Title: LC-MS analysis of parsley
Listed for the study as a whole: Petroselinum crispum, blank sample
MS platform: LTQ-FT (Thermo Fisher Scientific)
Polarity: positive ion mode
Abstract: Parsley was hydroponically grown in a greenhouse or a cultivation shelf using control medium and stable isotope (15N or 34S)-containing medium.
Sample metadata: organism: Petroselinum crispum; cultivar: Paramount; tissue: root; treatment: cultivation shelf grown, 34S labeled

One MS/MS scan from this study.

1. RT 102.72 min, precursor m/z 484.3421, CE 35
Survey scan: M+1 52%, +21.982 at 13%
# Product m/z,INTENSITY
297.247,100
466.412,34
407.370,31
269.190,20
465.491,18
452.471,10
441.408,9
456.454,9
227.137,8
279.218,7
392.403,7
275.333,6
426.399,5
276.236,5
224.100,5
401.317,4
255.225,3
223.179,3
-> Best ion formula, uncertain: C30H46NO4+.
